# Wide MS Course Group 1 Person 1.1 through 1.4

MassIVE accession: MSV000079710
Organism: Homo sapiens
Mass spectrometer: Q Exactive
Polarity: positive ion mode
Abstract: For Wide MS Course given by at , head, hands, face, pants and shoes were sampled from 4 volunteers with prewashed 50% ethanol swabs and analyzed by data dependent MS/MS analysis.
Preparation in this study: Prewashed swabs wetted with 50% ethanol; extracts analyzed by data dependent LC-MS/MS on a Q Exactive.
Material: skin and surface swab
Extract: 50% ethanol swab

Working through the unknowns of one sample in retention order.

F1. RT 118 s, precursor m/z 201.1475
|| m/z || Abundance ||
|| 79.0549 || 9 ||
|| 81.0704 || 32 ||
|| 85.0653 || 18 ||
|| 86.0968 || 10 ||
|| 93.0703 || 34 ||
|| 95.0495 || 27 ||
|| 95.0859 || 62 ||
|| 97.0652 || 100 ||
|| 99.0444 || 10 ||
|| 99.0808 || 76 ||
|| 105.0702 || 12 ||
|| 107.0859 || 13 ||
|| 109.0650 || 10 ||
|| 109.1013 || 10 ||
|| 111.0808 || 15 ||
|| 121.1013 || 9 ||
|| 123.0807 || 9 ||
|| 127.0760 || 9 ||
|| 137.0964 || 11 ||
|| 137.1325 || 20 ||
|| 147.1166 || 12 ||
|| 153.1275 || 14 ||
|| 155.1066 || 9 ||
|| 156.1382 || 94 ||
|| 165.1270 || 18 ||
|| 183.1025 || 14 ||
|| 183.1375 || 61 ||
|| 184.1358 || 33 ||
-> Losses from the precursor: H2O to 183.1375, 2 H2O to 165.1270, 3 H2O to 147.1166, CH2O2 + H2O to 137.1325. Small ions: 153.1275 C10H17O+, 137.1325 C10H17+, 127.0760 C7H11O2+, 111.0808 C7H11O+, 109.1013 C8H13+, 99.0808 C6H11O+, 99.0444 C5H7O2+, 97.0652 C6H9O+, 95.0859 C7H11+, 85.0653 C5H9O+, 81.0704 C6H9+.

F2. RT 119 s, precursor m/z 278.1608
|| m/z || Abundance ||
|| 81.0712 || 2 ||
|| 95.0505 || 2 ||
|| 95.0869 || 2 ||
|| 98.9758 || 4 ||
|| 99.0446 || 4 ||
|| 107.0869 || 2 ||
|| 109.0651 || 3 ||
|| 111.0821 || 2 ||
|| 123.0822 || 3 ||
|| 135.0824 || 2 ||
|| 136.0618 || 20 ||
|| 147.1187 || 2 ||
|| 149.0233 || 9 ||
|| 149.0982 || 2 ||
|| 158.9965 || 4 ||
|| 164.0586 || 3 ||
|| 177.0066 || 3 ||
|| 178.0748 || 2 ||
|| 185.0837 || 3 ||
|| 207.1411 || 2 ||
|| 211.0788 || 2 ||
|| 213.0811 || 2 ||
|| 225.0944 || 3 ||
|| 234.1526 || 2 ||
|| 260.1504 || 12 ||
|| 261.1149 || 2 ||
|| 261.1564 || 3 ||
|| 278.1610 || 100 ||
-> Losses from the precursor: H2O to 260.1504. Small ions: 136.0618 C5H6N5+, 99.0446 C5H7O2+. Possible markers: 136.0618 (protonated adenine).

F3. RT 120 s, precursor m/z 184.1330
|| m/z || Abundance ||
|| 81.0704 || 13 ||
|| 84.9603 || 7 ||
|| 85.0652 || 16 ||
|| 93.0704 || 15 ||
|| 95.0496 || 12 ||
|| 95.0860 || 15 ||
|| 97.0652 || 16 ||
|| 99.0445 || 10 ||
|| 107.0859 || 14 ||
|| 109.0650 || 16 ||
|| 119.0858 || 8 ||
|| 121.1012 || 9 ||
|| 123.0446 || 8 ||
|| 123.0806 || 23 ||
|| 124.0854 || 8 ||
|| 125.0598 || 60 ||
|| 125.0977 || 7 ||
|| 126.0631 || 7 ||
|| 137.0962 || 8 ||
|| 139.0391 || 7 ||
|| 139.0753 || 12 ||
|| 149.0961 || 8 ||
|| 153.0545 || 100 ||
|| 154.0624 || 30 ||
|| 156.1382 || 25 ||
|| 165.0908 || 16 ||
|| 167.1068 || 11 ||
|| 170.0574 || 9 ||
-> The ion is C10H18NO2+.
Peaks:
  81.0704 = C6H9+
  85.0652 = C5H9O+ (loss of C5H9NO)
  93.0704 = C7H9+ (loss of C3H9NO2)
  95.0496 = C6H7O+ (loss of C4H11NO)
  95.0860 = C7H11+ (loss of C3H7NO2)
  97.0652 = C6H9O+ (loss of C4H9NO)
  99.0445 = C5H7O2+ (loss of C5H11N)
  107.0859 = C8H11+ (loss of C2H7NO2)
  109.0650 = C7H9O+ (loss of C3H9NO)
  119.0858 = C9H11+ (loss of CH7NO2)
  121.1012 = C9H13+ (loss of CH5NO2)
  125.0598 = C7H9O2+ (loss of C3H9N)
  137.0962 = C9H13O+ (loss of CH5NO)
  139.0753 = C8H11O2+ (loss of C2H7N)
  149.0961 = C10H13O+ (loss of H2O + NH3)
  156.1382 = C9H18NO+ (loss of CO)
  167.1068 = C10H15O2+ (loss of NH3)

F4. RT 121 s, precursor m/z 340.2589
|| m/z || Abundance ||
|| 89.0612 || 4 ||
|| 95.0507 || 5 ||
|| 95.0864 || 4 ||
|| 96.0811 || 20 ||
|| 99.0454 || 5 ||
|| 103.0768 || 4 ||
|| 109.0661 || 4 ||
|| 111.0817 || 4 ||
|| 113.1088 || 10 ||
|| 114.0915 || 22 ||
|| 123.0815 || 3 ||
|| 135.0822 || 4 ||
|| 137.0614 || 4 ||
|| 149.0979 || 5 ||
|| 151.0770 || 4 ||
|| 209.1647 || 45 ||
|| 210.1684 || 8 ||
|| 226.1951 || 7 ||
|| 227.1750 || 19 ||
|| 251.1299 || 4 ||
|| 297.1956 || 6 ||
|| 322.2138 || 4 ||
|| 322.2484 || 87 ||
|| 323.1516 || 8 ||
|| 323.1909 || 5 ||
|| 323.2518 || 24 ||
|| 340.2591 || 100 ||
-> C18H34N3O3+; most likely C18H33N3O3 as [M+H]+. No structure assigned. A better scan would help confirm this.
Structure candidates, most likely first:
  O=C1CCCCCNC(=O)CCCCCNC(=O)CCCCCN1 as [M+H]+, p=38%
  6-[6-(6-aminohexanoylamino)hexanoylamino]hexanoic acid, NCCCCCC(=O)NCCCCCC(=O)NCCCCCC(=O)O as [M+H-H2O]+, p=7%
  none of these, p=55%
Peaks:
  95.0864 = C7H11+
  96.0811 = C6H10N+
  114.0915 = C6H12NO+
  209.1647 = C12H21N2O+
  227.1750 = C12H23N2O2+
  322.2484 = C18H32N3O2+ (loss of H2O)
  340.2591 = C18H34N3O3+ (precursor)

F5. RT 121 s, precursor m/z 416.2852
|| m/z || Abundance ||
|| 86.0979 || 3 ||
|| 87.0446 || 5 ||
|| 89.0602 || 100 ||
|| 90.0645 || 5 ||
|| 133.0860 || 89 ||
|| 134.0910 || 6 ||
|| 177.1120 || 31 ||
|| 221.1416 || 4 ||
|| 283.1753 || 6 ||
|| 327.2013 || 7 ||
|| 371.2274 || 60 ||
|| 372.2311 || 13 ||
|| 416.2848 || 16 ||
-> C18H42NO9+; most likely C18H38O9 as [M+NH4]+. No structure assigned. Likely class: Organooxygen compounds.
Structure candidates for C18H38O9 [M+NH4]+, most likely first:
  3,6,9,12,15,18,21,24-octaoxahexacosan-1-ol, CCOCCOCCOCCOCCOCCOCCOCCOCCO, p=41%
  none of these, p=59%
Peaks:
  87.0446 = C4H7O2+
  89.0602 = C4H9O2+
  133.0860 = C6H13O3+
  177.1120 = C8H17O4+
  283.1753 = C12H27O7+
  327.2013 = C14H31O8+ (loss of C4H11NO)
  371.2274 = C16H35O9+ (loss of C2H7N)
  416.2848 = C18H42NO9+ (precursor)

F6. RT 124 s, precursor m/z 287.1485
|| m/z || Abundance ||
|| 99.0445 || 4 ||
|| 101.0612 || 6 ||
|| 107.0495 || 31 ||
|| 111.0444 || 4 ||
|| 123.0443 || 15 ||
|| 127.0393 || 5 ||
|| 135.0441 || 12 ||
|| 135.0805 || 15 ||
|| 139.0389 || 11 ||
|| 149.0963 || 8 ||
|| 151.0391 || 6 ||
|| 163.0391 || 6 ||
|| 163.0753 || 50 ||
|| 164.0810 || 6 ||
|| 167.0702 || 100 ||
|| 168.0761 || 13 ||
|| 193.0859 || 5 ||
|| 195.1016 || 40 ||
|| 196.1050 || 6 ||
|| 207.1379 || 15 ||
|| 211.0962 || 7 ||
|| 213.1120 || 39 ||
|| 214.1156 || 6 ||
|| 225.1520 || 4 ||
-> C14H23O6+; most likely C14H22O6 as [M+H]+. No structure assigned.
Structure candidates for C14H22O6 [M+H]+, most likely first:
  COc1cc(CCCO)cc(OC)c1OC(CO)CO, p=14%
  none of these, p=86%
Peaks:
  107.0495 = C7H7O+
  123.0443 = C7H7O2+
  127.0393 = C6H7O3+
  135.0441 = C8H7O2+
  139.0389 = C7H7O3+
  149.0963 = C10H13O+
  151.0391 = C8H7O3+
  167.0702 = C9H11O3+
  193.0859 = C11H13O3+ (loss of C3H10O3)
  195.1016 = C11H15O3+ (loss of C3H8O3)
  207.1379 = C13H19O2+ (loss of CH4O4)
  211.0962 = C11H15O4+ (loss of C3H8O2)
  213.1120 = C11H17O4+ (loss of C3H6O2)

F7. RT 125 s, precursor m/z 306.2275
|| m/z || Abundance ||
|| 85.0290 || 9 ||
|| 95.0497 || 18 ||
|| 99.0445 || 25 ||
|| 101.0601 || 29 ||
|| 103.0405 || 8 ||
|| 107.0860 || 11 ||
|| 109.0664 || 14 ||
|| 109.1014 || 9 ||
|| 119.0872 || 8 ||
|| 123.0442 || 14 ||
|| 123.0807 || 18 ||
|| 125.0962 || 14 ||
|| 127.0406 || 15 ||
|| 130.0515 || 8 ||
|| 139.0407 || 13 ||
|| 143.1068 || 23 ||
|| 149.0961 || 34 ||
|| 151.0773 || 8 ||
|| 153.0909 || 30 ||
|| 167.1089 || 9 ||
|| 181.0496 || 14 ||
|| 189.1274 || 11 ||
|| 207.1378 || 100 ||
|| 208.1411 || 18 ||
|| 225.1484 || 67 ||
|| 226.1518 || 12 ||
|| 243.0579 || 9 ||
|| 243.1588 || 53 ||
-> C15H32NO5+; most likely C15H28O5 as [M+NH4]+. No structure assigned.
Peaks:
  85.0290 = C4H5O2+
  95.0497 = C6H7O+
  99.0445 = C5H7O2+
  101.0601 = C5H9O2+
  107.0860 = C8H11+
  109.1014 = C8H13+
  123.0442 = C7H7O2+
  143.1068 = C8H15O2+
  149.0961 = C10H13O+
  153.0909 = C9H13O2+
  189.1274 = C13H17O+
  207.1378 = C13H19O2+ (loss of C2H13NO3)
  225.1484 = C13H21O3+ (loss of C2H11NO2)
  243.1588 = C13H23O4+ (loss of C2H9NO)

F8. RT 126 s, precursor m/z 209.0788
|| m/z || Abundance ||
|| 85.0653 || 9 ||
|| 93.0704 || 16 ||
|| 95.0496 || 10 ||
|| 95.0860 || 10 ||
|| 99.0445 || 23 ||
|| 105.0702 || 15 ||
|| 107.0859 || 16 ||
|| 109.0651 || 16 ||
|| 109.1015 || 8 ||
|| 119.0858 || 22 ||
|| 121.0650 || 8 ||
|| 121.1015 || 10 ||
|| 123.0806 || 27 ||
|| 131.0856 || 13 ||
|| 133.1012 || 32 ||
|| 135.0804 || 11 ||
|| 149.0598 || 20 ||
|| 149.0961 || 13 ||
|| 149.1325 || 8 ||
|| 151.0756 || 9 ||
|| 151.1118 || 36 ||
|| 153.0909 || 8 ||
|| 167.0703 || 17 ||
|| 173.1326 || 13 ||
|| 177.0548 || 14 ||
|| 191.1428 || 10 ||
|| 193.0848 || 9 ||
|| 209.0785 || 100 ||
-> Small ions: 109.1015 C8H13+, 109.0651 C7H9O+, 107.0859 C8H11+, 99.0445 C5H7O2+, 95.0860 C7H11+, 95.0496 C6H7O+, 93.0704 C7H9+, 85.0653 C5H9O+.

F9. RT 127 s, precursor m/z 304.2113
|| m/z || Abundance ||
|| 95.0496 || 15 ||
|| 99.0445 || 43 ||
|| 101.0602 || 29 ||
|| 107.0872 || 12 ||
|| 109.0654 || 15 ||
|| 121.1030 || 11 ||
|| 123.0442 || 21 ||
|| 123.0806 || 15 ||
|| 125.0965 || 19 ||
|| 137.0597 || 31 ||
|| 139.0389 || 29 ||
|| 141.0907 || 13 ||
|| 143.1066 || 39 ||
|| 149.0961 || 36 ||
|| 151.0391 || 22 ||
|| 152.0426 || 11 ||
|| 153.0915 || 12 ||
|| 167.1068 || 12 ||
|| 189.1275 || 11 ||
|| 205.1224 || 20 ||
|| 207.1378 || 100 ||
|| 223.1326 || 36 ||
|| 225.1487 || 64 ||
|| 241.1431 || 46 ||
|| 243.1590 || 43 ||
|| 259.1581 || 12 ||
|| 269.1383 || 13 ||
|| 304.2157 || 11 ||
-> Tentative composition C15H30NO5+. A better scan would help confirm this.
Peaks:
  95.0496 = C6H7O+
  99.0445 = C5H7O2+
  101.0602 = C5H9O2+
  109.0654 = C7H9O+
  123.0442 = C7H7O2+
  137.0597 = C8H9O2+
  139.0389 = C7H7O3+
  141.0907 = C8H13O2+
  143.1066 = C8H15O2+
  149.0961 = C10H13O+
  151.0391 = C8H7O3+
  153.0915 = C9H13O2+
  167.1068 = C10H15O2+
  189.1275 = C13H17O+
  205.1224 = C13H17O2+ (loss of C2H13NO3)
  207.1378 = C13H19O2+ (loss of C2H11NO3)
  223.1326 = C13H19O3+ (loss of C2H11NO2)
  225.1487 = C13H21O3+ (loss of C2H9NO2)
  241.1431 = C13H21O4+ (loss of C2H9NO)
  243.1590 = C13H23O4+ (loss of C2H7NO)
  304.2157 = C15H30NO5+ (precursor)

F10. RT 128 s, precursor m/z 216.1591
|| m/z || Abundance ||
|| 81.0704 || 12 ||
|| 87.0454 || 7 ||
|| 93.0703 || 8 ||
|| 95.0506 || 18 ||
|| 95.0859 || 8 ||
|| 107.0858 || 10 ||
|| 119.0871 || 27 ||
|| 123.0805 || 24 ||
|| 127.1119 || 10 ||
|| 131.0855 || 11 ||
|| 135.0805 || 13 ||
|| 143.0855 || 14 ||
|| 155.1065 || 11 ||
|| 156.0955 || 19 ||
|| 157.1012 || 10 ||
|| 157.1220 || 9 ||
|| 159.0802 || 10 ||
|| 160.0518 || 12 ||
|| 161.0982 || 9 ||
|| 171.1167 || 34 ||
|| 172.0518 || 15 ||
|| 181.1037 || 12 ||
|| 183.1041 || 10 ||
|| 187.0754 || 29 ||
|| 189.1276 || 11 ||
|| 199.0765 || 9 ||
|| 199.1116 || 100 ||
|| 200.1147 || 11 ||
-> Tentative composition C11H22NO3+. A better scan would help confirm this. Much of the strong signal is not assigned to this ion.

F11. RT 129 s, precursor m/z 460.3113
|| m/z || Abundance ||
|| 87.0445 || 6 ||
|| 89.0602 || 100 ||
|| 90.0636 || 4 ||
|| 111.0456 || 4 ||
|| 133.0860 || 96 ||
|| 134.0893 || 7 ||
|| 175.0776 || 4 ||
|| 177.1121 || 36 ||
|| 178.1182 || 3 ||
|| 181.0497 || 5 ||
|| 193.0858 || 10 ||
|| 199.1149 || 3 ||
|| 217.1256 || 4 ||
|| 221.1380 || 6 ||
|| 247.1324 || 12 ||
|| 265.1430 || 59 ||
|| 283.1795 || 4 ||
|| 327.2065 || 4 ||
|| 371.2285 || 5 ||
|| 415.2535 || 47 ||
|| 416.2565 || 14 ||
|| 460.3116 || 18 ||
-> [M+NH4]+ of C20H42O10; best candidate, uncertain: PEG-10EO, CCOCCOCCOCCOCCOCCOCCOCCOCCOCCO. Likely class: Organooxygen compounds.
Structure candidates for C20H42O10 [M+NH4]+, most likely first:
  PEG-10EO, CCOCCOCCOCCOCCOCCOCCOCCOCCOCCO, p=52%
  none of these, p=48%
Peaks:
  87.0445 = C4H7O2+
  89.0602 = C4H9O2+
  133.0860 = C6H13O3+
  177.1121 = C8H17O4+
  181.0497 = C9H9O4+
  193.0858 = C11H13O3+
  221.1380 = C10H21O5+
  247.1324 = C15H19O3+
  371.2285 = C16H35O9+ (loss of C4H11NO)
  415.2535 = C18H39O10+ (loss of C2H7N)
  460.3116 = C20H46NO10+ (precursor)

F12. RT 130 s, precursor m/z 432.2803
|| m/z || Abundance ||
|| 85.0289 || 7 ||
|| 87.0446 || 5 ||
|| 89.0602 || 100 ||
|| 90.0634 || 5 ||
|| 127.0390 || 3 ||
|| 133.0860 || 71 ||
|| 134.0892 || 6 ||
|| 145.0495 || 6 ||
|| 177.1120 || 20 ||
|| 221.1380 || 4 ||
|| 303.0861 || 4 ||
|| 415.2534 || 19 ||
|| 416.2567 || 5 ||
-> [M+NH4]+ of C18H38O10, probably Nonaethylene glycol, OCCOCCOCCOCCOCCOCCOCCOCCOCCO. Likely class: Organooxygen compounds.
Structure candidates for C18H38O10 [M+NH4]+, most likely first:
  Nonaethylene glycol, OCCOCCOCCOCCOCCOCCOCCOCCOCCO, p=87%
  none of these, p=13%
Peaks:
  85.0289 = C4H5O2+
  87.0446 = C4H7O2+
  89.0602 = C4H9O2+
  133.0860 = C6H13O3+
  145.0495 = C6H9O4+
  177.1120 = C8H17O4+
  415.2534 = C18H39O10+ (loss of NH3)

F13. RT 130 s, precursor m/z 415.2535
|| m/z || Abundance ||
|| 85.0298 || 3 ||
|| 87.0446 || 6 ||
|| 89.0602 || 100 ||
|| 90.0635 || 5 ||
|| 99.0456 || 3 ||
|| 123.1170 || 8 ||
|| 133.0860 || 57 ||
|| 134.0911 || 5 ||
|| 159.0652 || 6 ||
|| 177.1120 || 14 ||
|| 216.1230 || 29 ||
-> [M+H]+ of C18H38O10, probably Nonaethylene glycol, OCCOCCOCCOCCOCCOCCOCCOCCOCCO.
Structure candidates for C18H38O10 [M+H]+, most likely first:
  Nonaethylene glycol, OCCOCCOCCOCCOCCOCCOCCOCCOCCO, p=71%
  none of these, p=29%
Peaks:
  87.0446 = C4H7O2+
  89.0602 = C4H9O2+
  123.1170 = C9H15+
  133.0860 = C6H13O3+
  159.0652 = C7H11O4+
  177.1120 = C8H17O4+

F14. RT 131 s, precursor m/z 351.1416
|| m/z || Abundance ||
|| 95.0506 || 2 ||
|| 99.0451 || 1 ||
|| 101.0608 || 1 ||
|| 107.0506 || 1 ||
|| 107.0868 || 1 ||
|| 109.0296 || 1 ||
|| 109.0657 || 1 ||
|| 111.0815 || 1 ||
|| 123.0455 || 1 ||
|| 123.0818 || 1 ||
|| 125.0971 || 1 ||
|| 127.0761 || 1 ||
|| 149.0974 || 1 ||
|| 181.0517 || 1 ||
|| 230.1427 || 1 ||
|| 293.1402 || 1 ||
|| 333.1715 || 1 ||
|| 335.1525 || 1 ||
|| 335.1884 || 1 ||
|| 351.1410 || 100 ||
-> Tentative composition C16H24NaO7+. A better scan would help confirm this.

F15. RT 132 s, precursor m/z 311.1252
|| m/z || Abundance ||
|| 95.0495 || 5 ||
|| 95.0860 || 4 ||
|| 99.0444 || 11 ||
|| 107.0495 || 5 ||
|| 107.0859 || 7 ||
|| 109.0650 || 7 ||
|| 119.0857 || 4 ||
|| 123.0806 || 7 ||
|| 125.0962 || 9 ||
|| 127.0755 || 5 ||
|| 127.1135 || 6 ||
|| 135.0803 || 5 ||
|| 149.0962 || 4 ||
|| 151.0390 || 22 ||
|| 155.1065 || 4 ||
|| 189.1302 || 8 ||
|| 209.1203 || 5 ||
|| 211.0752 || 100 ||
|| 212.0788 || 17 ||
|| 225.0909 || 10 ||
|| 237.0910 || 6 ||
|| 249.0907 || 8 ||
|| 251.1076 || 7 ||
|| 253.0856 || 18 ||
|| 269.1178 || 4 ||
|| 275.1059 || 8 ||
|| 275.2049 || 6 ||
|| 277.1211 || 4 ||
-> Small ions: 109.0650 C7H9O+, 107.0859 C8H11+, 99.0444 C5H7O2+, 95.0495 C6H7O+.

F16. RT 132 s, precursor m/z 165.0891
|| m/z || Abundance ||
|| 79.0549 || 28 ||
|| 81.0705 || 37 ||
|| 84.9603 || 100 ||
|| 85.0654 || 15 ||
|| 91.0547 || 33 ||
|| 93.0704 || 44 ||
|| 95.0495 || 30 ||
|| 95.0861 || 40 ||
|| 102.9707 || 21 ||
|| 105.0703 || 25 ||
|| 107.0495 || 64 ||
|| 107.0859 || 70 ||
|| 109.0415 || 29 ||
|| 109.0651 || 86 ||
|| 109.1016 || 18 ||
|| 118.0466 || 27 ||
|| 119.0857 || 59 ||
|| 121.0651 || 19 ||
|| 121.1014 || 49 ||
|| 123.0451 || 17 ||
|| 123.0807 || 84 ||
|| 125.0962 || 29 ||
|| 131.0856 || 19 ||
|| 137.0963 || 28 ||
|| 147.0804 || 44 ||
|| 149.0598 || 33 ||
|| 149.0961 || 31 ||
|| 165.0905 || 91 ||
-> The ion is C10H13O2+.
Peaks:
  79.0549 = C6H7+ (loss of C4H6O2)
  81.0705 = C6H9+ (loss of C4H4O2)
  85.0654 = C5H9O+ (loss of C5H4O)
  91.0547 = C7H7+ (loss of C3H6O2)
  93.0704 = C7H9+ (loss of C3H4O2)
  95.0495 = C6H7O+ (loss of C4H6O)
  95.0861 = C7H11+ (loss of C3H2O2)
  105.0703 = C8H9+ (loss of C2H4O2)
  107.0495 = C7H7O+ (loss of C3H6O)
  107.0859 = C8H11+ (loss of C2H2O2)
  109.0651 = C7H9O+ (loss of C3H4O)
  109.1016 = C8H13+ (loss of C2O2)
  119.0857 = C9H11+ (loss of CH2O2)
  121.0651 = C8H9O+ (loss of C2H4O)
  121.1014 = C9H13+ (loss of CO2)
  123.0451 = C7H7O2+ (loss of C3H6)
  137.0963 = C9H13O+ (loss of CO)
  147.0804 = C10H11O+ (loss of H2O)
  149.0598 = C9H9O2+ (loss of CH4)
  165.0905 = C10H13O2+ (precursor)

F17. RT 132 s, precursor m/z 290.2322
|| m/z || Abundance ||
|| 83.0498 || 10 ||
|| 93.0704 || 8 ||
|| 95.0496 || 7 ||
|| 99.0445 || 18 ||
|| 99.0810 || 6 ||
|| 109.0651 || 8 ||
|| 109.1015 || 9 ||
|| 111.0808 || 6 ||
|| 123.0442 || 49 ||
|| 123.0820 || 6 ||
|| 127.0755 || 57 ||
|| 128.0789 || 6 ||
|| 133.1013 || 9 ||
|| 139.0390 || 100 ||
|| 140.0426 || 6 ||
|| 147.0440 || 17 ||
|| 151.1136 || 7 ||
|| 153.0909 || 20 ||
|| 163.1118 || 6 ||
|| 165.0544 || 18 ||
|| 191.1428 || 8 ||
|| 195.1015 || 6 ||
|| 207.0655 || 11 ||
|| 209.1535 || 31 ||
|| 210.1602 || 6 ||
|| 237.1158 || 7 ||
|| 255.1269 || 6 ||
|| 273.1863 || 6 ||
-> Small ions: 99.0810 C6H11O+, 83.0498 C5H7O+.

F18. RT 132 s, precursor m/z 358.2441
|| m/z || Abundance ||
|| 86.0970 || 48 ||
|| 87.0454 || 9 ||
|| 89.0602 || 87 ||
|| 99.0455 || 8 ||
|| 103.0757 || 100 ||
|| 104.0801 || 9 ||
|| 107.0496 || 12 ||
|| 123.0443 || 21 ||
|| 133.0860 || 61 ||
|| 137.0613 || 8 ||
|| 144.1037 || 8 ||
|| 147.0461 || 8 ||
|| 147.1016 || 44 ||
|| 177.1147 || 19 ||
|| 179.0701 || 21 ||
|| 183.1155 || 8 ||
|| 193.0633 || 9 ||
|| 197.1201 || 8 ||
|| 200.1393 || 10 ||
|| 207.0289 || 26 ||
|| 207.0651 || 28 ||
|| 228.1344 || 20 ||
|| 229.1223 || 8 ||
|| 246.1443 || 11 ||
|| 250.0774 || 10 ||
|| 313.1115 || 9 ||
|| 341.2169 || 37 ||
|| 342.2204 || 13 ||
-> Tentative composition C15H36NO8+.
Peaks:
  89.0602 = C4H9O2+
  103.0757 = C5H11O2+
  107.0496 = C7H7O+
  123.0443 = C7H7O2+
  133.0860 = C6H13O3+
  147.1016 = C7H15O3+
  177.1147 = C11H15NO+•
  179.0701 = C10H11O3+
  341.2169 = C15H33O8+ (loss of NH3)

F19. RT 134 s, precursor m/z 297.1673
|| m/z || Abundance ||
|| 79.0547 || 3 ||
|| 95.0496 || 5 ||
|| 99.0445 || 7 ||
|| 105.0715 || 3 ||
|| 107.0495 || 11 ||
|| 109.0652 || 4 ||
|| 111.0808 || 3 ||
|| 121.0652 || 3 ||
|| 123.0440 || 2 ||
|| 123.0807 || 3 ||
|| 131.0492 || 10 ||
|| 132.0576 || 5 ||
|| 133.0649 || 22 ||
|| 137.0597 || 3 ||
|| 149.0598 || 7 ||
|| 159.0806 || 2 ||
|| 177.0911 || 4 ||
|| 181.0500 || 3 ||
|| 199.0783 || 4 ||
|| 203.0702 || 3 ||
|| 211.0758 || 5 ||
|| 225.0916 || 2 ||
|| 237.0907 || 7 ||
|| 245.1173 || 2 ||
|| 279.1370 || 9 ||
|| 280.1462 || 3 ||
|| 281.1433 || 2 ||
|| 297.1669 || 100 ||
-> Small ions: 111.0808 C7H11O+, 99.0445 C5H7O2+, 95.0496 C6H7O+, 79.0547 C6H7+.
